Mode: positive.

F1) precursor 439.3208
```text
123.080 (I=999) (C8H11O+);
191.142 (I=547) (C13H19O+);
147.117 (I=407) (C11H15+);
421.311 (I=346) (C29H41O2+ loss of H2O);
111.081 (I=324) (C7H11O+);
439.324 (I=278) (C29H43O3+ (precursor));
175.151 (I=265);
163.147 (I=239) (C12H19+);
403.294 (I=222);
257.192 (I=206);
165.129 (I=192);
145.101 (I=191) (C11H13+);
119.087 (I=184);
173.131 (I=176) (C13H17+);
183.115 (I=173);
199.147 (I=165) (C15H19+);
161.132 (I=162) (C12H17+);
203.139 (I=162);
215.181 (I=159);
157.102 (I=148);
159.076 (I=143);
201.162 (I=142) (C15H21+)
```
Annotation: Ion formula C29H43O3+; adduct and structure open. This scan alone may not settle the call. Retention 7.0 min.

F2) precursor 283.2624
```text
135.117 (I=999) (C10H15+);
107.085 (I=937) (C8H11+);
121.101 (I=888) (C9H13+);
95.085 (I=745) (C7H11+);
149.133 (I=699) (C11H17+);
93.069 (I=582) (C7H9+);
91.056 (I=403);
139.111 (I=391) (C9H15O+);
97.064 (I=370) (C6H9O+);
191.179 (I=359);
109.100 (I=303) (C8H13+);
123.119 (I=272);
167.143 (I=227) (C11H19O+);
111.079 (I=208);
81.069 (I=190) (C6H9+);
125.096 (I=188) (C8H13O+);
105.072 (I=179);
111.116 (I=175) (C8H15+);
97.103 (I=172);
177.163 (I=166);
98.069 (I=153);
110.107 (I=152)
```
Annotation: Ion C18H35O2+, likely [M+H]+ of C18H34O2; structure open. Likely class: Fatty Acyls. Retention 7.1 min.

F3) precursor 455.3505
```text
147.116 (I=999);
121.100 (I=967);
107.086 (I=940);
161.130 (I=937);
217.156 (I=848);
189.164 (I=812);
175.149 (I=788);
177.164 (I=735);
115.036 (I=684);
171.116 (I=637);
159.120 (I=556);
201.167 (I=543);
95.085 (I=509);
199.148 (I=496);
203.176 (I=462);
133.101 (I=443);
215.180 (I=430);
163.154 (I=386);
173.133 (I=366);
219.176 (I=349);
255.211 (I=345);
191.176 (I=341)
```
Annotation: Ion formula C30H47O3+; adduct and structure open. Retention 7.1 min.

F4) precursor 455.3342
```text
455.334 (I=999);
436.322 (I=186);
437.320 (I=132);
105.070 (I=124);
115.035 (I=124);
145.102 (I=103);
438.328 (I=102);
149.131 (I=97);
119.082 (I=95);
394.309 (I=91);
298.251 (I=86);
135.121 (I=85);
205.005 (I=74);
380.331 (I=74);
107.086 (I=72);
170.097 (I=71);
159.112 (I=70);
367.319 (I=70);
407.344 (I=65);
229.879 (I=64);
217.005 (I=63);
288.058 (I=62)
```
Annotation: Ion formula C24H48NaO6+; adduct and structure open. This scan alone may not settle the call. Retention 7.2 min.

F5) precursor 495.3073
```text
155.011 (I=999) (C3H8O5P+);
98.984 (I=313) (H4O4P+);
229.045 (I=160);
165.055 (I=138) (C9H9O3+);
136.075 (I=112);
173.021 (I=106) (C3H10O6P+);
123.044 (I=80) (C7H7O2+);
182.079 (I=47);
213.160 (I=46);
116.997 (I=41);
229.193 (I=40);
156.014 (I=36);
119.051 (I=36);
145.100 (I=34);
93.073 (I=33);
452.192 (I=32);
211.157 (I=31);
287.273 (I=31);
359.874 (I=30);
493.444 (I=30);
117.072 (I=30);
371.415 (I=29)
```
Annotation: Tentative composition C24H48O8P+. This scan alone may not settle the call. Retention 7.2 min.

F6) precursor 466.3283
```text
294.316 (I=999) (C20H40N+);
312.325 (I=251) (C20H42NO+);
295.318 (I=222);
136.075 (I=155) (C8H10NO+);
165.053 (I=122);
155.009 (I=69);
182.084 (I=65);
466.323 (I=65) (C23H49NO6P+ (precursor));
313.326 (I=59);
392.286 (I=50);
448.322 (I=48);
123.043 (I=33);
185.135 (I=29);
269.226 (I=26);
149.131 (I=24);
296.323 (I=24);
201.165 (I=23);
119.088 (I=22);
166.060 (I=21);
121.101 (I=21);
130.077 (I=21)
```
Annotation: Likely the lipid LPE O-18:1 (C23H48NO6P, [M+H]+). This scan alone may not settle the call. Retention 7.2 min.

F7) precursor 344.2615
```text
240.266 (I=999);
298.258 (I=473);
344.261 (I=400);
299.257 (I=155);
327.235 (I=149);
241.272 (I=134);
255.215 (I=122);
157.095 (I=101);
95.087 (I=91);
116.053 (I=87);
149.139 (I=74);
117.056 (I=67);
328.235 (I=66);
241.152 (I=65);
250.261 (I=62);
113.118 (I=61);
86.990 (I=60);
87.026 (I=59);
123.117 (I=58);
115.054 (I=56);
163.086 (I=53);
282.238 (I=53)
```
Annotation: Neutral losses: NH3 to 327.235. By mass alone: 149.139 C5H17N4O+, 123.117 C9H15+, 115.054 C9H7+. Retention 7.4 min.

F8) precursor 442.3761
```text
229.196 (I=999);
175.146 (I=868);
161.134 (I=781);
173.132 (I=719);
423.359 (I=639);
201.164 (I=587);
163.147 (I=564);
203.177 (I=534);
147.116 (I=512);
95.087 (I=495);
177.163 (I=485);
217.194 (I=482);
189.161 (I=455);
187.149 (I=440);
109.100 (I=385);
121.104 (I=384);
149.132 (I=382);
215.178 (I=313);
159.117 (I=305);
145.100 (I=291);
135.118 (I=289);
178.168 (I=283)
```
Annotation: Tentative composition C30H49O2+. What was isolated is the M+1 isotope of that ion. Retention 7.4 min.

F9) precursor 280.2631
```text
109.102 (I=999) (C8H13+);
95.085 (I=914) (C7H11+);
119.086 (I=697) (C9H11+);
133.101 (I=584) (C10H13+);
105.069 (I=573) (C8H9+);
147.117 (I=510) (C11H15+);
93.071 (I=425);
81.071 (I=412) (C6H9+);
107.086 (I=394) (C8H11+);
91.055 (I=374) (C7H7+);
263.233 (I=372);
245.225 (I=275);
123.117 (I=257) (C9H15+);
161.132 (I=256);
135.117 (I=225) (C10H15+);
97.102 (I=221);
100.076 (I=205) (C5H10NO+);
114.090 (I=197);
149.132 (I=193) (C11H17+);
121.102 (I=187) (C9H13+);
111.082 (I=183);
123.080 (I=178) (C8H11O+)
```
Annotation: Likely the lipid FA 18:2 amide (C18H33NO, [M+H]+). Retention 7.4 min.

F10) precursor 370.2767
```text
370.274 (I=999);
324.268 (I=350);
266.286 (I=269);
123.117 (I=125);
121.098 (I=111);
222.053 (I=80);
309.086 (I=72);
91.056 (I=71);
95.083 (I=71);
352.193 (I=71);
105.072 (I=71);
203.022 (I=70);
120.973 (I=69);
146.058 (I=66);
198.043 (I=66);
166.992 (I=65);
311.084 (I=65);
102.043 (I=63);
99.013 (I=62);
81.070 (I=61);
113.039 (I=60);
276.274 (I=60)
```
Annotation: Tentative composition C21H40NO2S+. This scan alone may not settle the call. Retention 7.5 min.

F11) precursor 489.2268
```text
105.070 (I=999) (C8H9+);
249.112 (I=198) (C14H17O4+);
119.050 (I=172);
121.063 (I=155);
163.072 (I=44);
106.071 (I=43);
105.098 (I=42);
197.116 (I=41) (C11H17O3+);
143.089 (I=36);
149.131 (I=32);
157.099 (I=32);
184.951 (I=30);
93.071 (I=27);
250.114 (I=25);
356.153 (I=25);
122.107 (I=24);
191.144 (I=23);
251.098 (I=23);
113.061 (I=23);
91.053 (I=22);
189.092 (I=21);
353.017 (I=21)
```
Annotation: Tentative composition C30H33O6+. This ion alone may not settle the call. Retention 7.5 min.

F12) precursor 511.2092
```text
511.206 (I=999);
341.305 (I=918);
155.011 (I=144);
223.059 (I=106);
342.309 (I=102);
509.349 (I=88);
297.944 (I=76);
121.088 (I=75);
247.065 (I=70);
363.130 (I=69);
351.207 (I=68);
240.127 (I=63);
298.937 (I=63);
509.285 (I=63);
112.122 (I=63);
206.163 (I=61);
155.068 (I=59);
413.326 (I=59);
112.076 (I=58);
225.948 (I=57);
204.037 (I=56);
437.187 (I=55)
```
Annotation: Tentative composition C30H32NaO6+. This ion alone may not settle the call. Retention 7.6 min.

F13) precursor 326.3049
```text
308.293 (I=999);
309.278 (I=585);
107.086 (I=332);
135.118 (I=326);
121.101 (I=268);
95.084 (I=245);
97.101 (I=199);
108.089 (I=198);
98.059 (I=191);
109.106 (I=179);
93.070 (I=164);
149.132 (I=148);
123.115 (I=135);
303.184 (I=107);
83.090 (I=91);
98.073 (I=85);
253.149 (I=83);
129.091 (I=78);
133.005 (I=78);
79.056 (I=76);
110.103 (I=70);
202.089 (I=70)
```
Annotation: Ion formula C20H40NO2+; adduct and structure open. Retention 7.6 min.

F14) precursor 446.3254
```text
136.075 (I=999) (C8H10NO+);
165.055 (I=700) (C9H9O3+);
182.080 (I=317);
123.044 (I=298) (C7H7O2+);
151.075 (I=164) (C9H11O2+);
147.045 (I=121);
119.050 (I=99);
191.102 (I=99);
91.055 (I=60) (C7H7+);
137.079 (I=51);
135.120 (I=50);
430.341 (I=47);
152.083 (I=46);
297.298 (I=42);
183.083 (I=39);
112.123 (I=36);
412.338 (I=33);
347.180 (I=30);
138.084 (I=29);
372.234 (I=27);
121.068 (I=27);
401.222 (I=25)
```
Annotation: Ion formula C27H44NO4+; adduct and structure open. This scan alone may not settle the call. Retention 7.6 min.

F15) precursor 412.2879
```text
133.031 (I=999) (C5H9O2S+);
150.058 (I=807) (C5H12NO2S+);
104.053 (I=454) (C4H10NS+);
364.286 (I=386);
318.280 (I=128);
102.057 (I=120);
106.048 (I=103);
109.102 (I=92) (C8H13+);
95.088 (I=86);
290.250 (I=75) (C16H36NOS+);
93.071 (I=67);
105.002 (I=60);
96.089 (I=51);
263.232 (I=49);
177.165 (I=43);
135.118 (I=41);
319.277 (I=41);
123.049 (I=38);
123.120 (I=37);
150.135 (I=37);
149.138 (I=36);
175.144 (I=36)
```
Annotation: Likely the lipid FA 18:2 amide of methionine (C23H41NO3S, [M+H]+). This scan alone may not settle the call. Retention 7.7 min.

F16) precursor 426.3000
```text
120.081 (I=999) (C8H10N+);
166.085 (I=166);
171.116 (I=108) (C13H15+);
121.085 (I=105);
133.102 (I=104) (C10H13+);
93.072 (I=101);
91.054 (I=100) (C7H7+);
145.101 (I=92) (C11H13+);
109.101 (I=92) (C8H13+);
157.103 (I=88);
293.226 (I=78) (C22H29+);
107.087 (I=76);
324.322 (I=73);
147.115 (I=72);
187.146 (I=72);
117.072 (I=62);
191.144 (I=57);
94.073 (I=56);
195.113 (I=56);
131.093 (I=53);
121.103 (I=52);
173.129 (I=47)
```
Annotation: A weak lead: FA 18:3 amide of phenylalanine, C27H39NO3, [M+H]+. Retention 7.7 min.

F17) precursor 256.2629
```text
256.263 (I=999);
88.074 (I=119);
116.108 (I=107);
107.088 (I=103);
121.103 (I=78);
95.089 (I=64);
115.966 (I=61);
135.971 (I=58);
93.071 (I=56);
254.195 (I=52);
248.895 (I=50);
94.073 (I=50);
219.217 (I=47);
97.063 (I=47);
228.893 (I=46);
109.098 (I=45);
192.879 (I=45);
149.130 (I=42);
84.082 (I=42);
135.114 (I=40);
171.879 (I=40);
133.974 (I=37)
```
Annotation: Tentative composition C16H34NO+. Retention 7.7 min.

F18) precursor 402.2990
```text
120.081 (I=999) (C8H10N+);
166.087 (I=199);
121.083 (I=187);
402.299 (I=134) (C25H40NO3+ (precursor));
298.261 (I=121);
115.958 (I=75);
247.929 (I=75);
93.069 (I=72);
121.064 (I=71) (C8H9O+);
167.091 (I=68);
135.120 (I=61);
189.158 (I=61);
117.958 (I=61);
177.982 (I=60);
393.963 (I=57);
375.954 (I=57);
109.118 (I=55);
397.964 (I=53);
97.978 (I=52);
179.019 (I=52);
105.073 (I=52);
131.046 (I=52)
```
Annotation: A weak lead: FA 16:1 amide of phenylalanine, C25H39NO3, [M+H]+. Retention 7.7 min.

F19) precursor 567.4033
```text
423.362 (I=999) (C30H47O+);
201.164 (I=660);
203.179 (I=640) (C15H23+);
189.163 (I=318) (C14H21+);
177.163 (I=299) (C13H21+);
255.209 (I=262) (C19H27+);
217.195 (I=261) (C16H25+);
424.365 (I=250);
147.116 (I=239) (C11H15+);
161.133 (I=236) (C12H17+);
215.180 (I=226);
175.148 (I=226) (C13H19+);
163.146 (I=215);
257.225 (I=213) (C19H29+);
269.226 (I=209) (C20H29+);
191.178 (I=203);
149.132 (I=192) (C11H17+);
229.193 (I=183);
159.116 (I=160) (C12H15+);
95.086 (I=155) (C7H11+);
135.117 (I=153) (C10H15+);
187.148 (I=133) (C14H19+)
```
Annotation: Tentative composition C36H55O5+. Retention 7.8 min.
Possible structures for C36H56O6 [M+H-H2O]+ (probability): 14% CC1=C(O)C(=O)CC(OC2CC(C)(C)CC3C4=CCC5C6(C)CCC(O)C(C)(CO)C6CCC5(C)C4(C)CCC23C)O1; 86% other

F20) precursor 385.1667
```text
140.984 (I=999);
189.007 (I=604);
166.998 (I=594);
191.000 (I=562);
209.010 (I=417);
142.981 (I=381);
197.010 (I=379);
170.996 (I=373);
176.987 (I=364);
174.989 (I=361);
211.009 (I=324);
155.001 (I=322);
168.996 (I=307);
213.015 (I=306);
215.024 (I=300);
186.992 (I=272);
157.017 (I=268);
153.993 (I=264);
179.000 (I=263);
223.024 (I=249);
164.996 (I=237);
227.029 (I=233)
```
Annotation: Likely metal adduct ion. Retention 7.8 min.

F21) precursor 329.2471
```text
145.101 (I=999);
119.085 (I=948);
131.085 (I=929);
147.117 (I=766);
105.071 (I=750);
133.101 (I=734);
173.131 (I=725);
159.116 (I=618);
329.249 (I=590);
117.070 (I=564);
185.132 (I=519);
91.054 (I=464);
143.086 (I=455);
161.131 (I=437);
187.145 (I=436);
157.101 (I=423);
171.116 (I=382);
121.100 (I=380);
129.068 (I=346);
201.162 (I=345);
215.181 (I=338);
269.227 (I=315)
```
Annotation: Neutral losses: C2H4O2 to 269.227. Tentative formulas, best first: C22H33O2+, score 0.71. If C22H33O2+: fragments: 185.132 C14H17+, 171.116 C13H15+, 161.131 C12H17+, 159.116 C12H15+, 157.101 C12H13+, 147.117 C11H15+, 145.101 C11H13+, 143.086 C11H11+, 133.101 C10H13+, 131.085 C10H11+, 119.085 C9H11+, 117.070 C9H9+, 105.071 C8H9+, 91.054 C7H7+. Retention 7.8 min.

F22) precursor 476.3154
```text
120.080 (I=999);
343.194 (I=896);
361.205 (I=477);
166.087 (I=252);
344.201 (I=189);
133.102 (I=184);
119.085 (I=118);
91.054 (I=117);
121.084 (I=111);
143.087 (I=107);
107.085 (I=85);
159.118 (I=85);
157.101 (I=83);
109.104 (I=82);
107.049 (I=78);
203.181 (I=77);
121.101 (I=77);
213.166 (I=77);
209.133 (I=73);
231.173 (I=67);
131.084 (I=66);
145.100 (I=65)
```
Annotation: Ion formula C31H42NO3+; adduct and structure open. This scan alone may not settle the call. Retention 7.9 min.

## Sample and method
Sample origin: Mus musculus
MS platform: impact
Study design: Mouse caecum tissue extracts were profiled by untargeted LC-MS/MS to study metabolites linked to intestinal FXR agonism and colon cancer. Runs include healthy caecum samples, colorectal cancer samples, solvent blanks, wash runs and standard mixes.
Health: healthy
Method: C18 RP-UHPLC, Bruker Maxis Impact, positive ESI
Material: caecum tissue
Extract: methanol-water (1:1)
Data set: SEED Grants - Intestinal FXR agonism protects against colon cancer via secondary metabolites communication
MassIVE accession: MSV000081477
